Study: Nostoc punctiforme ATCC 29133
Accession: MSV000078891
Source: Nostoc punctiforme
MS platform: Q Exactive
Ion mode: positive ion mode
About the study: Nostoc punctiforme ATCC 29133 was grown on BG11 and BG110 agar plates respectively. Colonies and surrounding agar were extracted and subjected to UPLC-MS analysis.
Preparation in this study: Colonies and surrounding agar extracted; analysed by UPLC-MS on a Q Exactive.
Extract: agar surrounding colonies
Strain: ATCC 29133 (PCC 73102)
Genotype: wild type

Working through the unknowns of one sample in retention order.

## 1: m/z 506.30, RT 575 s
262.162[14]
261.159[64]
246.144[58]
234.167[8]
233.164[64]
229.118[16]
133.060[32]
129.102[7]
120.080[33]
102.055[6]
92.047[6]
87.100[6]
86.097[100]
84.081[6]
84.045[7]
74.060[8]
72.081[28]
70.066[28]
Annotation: Fragments with one fitting formula: 120.080 C8H10N+, 102.055 C4H8NO2+, 86.097 C5H12N+, 84.081 C5H10N+, 84.045 C4H6NO+, 74.060 C3H8NO+, 72.081 C4H10N+, 70.066 C4H8N+. Commonly read as 120.080 (phenylalanine immonium), 86.097 (leucine or isoleucine immonium), 70.066 (proline immonium), though other structures fit.

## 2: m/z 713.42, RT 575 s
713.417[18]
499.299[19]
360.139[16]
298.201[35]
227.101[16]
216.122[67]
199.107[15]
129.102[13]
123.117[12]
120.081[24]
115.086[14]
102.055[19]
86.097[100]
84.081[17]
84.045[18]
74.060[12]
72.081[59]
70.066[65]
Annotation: Fragments with one fitting formula: 123.117 C9H15+, 120.081 C8H10N+, 115.086 C5H11N2O+, 102.055 C4H8NO2+, 86.097 C5H12N+, 84.081 C5H10N+, 84.045 C4H6NO+, 74.060 C3H8NO+, 72.081 C4H10N+, 70.066 C4H8N+. Commonly read as 120.081 (phenylalanine immonium), 86.097 (leucine or isoleucine immonium), 84.081 (lysine or pipecolate immonium), though other structures fit.

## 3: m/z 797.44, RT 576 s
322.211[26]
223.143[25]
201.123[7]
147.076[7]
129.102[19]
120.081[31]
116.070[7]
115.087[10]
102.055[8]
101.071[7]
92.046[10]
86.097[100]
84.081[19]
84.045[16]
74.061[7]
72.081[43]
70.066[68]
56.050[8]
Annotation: Fragments with one fitting formula: 120.081 C8H10N+, 116.070 C5H10NO2+, 115.087 C5H11N2O+, 102.055 C4H8NO2+, 101.071 C4H9N2O+, 86.097 C5H12N+, 84.081 C5H10N+, 84.045 C4H6NO+, 74.061 C3H8NO+, 72.081 C4H10N+, 70.066 C4H8N+, 56.050 C3H6N+. Commonly read as 120.081 (phenylalanine immonium), 86.097 (leucine or isoleucine immonium), 84.081 (lysine or pipecolate immonium), though other structures fit.

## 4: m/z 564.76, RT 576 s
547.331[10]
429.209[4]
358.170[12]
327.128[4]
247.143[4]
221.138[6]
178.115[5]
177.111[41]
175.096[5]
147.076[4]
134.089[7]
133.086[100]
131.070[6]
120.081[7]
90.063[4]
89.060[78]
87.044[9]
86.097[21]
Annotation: Fragments with one fitting formula: 120.081 C8H10N+, 89.060 C4H9O2+, 87.044 C4H7O2+, 86.097 C5H12N+. Commonly read as 89.060 (polyethylene glycol unit), 86.097 (leucine or isoleucine immonium), though other structures fit.

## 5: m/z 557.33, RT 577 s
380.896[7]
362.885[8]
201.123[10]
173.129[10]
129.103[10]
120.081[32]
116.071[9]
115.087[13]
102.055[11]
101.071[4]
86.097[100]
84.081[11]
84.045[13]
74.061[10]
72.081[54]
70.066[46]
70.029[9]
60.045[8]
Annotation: Fragments with one fitting formula: 173.129 C8H17N2O2+, 129.103 C6H13N2O+, 120.081 C8H10N+, 116.071 C5H10NO2+, 115.087 C5H11N2O+, 102.055 C4H8NO2+, 86.097 C5H12N+, 84.081 C5H10N+, 84.045 C4H6NO+, 74.061 C3H8NO+, 72.081 C4H10N+, 70.066 C4H8N+, 70.029 C3H4NO+, 60.045 C2H6NO+. Commonly read as 120.081 (phenylalanine immonium), 86.097 (leucine or isoleucine immonium), 70.066 (proline immonium), though other structures fit.

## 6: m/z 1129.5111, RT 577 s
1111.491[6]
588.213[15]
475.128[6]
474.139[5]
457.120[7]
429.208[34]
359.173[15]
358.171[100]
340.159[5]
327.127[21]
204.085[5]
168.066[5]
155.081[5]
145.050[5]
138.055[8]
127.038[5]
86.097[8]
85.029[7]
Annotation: Fragments with one fitting formula: 86.097 C5H12N+, 85.029 C4H5O2+.

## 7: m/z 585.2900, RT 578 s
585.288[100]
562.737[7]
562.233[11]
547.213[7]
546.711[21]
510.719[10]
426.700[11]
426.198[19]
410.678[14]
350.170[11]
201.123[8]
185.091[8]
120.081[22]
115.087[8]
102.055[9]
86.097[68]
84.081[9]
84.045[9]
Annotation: Fragments with one fitting formula: 120.081 C8H10N+, 115.087 C5H11N2O+, 102.055 C4H8NO2+, 86.097 C5H12N+, 84.081 C5H10N+, 84.045 C4H6NO+. Commonly read as 120.081 (phenylalanine immonium), 86.097 (leucine or isoleucine immonium), though other structures fit.

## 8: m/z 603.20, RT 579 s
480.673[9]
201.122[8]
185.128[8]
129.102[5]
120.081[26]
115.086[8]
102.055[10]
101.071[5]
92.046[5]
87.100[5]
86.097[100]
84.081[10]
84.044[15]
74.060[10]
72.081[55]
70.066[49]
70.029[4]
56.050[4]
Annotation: Fragments with one fitting formula: 120.081 C8H10N+, 115.086 C5H11N2O+, 102.055 C4H8NO2+, 86.097 C5H12N+, 84.081 C5H10N+, 84.044 C4H6NO+, 74.060 C3H8NO+, 72.081 C4H10N+, 70.066 C4H8N+. Commonly read as 120.081 (phenylalanine immonium), 86.097 (leucine or isoleucine immonium), 84.044 (glutamate or glutamine fragment), though other structures fit.

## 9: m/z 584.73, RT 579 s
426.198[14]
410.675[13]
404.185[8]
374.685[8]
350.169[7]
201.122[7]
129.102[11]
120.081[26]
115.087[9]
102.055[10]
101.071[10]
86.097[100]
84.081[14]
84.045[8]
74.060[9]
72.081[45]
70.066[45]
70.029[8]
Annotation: Fragments with one fitting formula: 120.081 C8H10N+, 115.087 C5H11N2O+, 102.055 C4H8NO2+, 101.071 C4H9N2O+, 86.097 C5H12N+, 84.081 C5H10N+, 84.045 C4H6NO+, 74.060 C3H8NO+, 72.081 C4H10N+, 70.066 C4H8N+, 70.029 C3H4NO+. Commonly read as 120.081 (phenylalanine immonium), 86.097 (leucine or isoleucine immonium), 70.066 (proline immonium), though other structures fit.

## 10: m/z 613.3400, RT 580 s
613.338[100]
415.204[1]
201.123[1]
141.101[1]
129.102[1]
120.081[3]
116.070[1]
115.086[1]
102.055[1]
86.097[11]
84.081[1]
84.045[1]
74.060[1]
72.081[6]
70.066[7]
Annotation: Fragments with one fitting formula: 120.081 C8H10N+, 116.070 C5H10NO2+, 115.086 C5H11N2O+, 102.055 C4H8NO2+, 86.097 C5H12N+, 84.081 C5H10N+, 84.045 C4H6NO+, 74.060 C3H8NO+, 72.081 C4H10N+, 70.066 C4H8N+. Commonly read as 120.081 (phenylalanine immonium), 86.097 (leucine or isoleucine immonium), 70.066 (proline immonium), though other structures fit.

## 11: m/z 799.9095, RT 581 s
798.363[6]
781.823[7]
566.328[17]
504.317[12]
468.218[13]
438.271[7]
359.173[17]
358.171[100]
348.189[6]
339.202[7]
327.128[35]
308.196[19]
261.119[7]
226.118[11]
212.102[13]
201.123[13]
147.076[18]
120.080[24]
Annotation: Fragments with one fitting formula: 147.076 C5H11N2O3+, 120.080 C8H10N+. Commonly read as 120.080 (phenylalanine immonium), though other structures fit.

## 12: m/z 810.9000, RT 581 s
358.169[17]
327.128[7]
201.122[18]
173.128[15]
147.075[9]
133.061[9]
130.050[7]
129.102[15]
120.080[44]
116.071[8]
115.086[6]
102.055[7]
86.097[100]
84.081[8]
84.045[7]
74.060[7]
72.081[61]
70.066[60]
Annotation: Fragments with one fitting formula: 130.050 C5H8NO3+, 120.080 C8H10N+, 116.071 C5H10NO2+, 115.086 C5H11N2O+, 102.055 C4H8NO2+, 86.097 C5H12N+, 84.081 C5H10N+, 84.045 C4H6NO+, 74.060 C3H8NO+, 72.081 C4H10N+, 70.066 C4H8N+. Commonly read as 120.080 (phenylalanine immonium), 86.097 (leucine or isoleucine immonium), 70.066 (proline immonium), though other structures fit.

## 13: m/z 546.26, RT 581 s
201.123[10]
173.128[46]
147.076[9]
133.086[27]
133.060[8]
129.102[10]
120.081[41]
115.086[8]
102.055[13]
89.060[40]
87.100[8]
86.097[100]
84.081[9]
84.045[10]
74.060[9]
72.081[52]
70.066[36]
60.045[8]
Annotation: Fragments with one fitting formula: 120.081 C8H10N+, 115.086 C5H11N2O+, 102.055 C4H8NO2+, 89.060 C4H9O2+, 86.097 C5H12N+, 84.081 C5H10N+, 84.045 C4H6NO+, 74.060 C3H8NO+, 72.081 C4H10N+, 70.066 C4H8N+, 60.045 C2H6NO+. Commonly read as 120.081 (phenylalanine immonium), 89.060 (polyethylene glycol unit), 86.097 (leucine or isoleucine immonium), though other structures fit.

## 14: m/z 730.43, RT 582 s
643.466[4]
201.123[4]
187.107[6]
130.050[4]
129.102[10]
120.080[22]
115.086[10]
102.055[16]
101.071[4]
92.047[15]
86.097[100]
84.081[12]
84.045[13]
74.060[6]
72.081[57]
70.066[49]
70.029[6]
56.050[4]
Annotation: Fragments with one fitting formula: 120.080 C8H10N+, 115.086 C5H11N2O+, 102.055 C4H8NO2+, 86.097 C5H12N+, 84.081 C5H10N+, 84.045 C4H6NO+, 74.060 C3H8NO+, 72.081 C4H10N+, 70.066 C4H8N+, 70.029 C3H4NO+. Commonly read as 120.080 (phenylalanine immonium), 86.097 (leucine or isoleucine immonium), 70.066 (proline immonium), though other structures fit.

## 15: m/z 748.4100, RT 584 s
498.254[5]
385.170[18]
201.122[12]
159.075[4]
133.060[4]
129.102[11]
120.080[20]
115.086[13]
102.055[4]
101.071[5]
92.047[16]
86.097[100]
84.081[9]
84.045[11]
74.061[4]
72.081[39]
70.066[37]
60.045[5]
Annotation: Fragments with one fitting formula: 115.086 C5H11N2O+, 86.097 C5H12N+, 84.081 C5H10N+, 84.045 C4H6NO+, 72.081 C4H10N+, 70.066 C4H8N+. Commonly read as 86.097 (leucine or isoleucine immonium), 70.066 (proline immonium), though other structures fit.
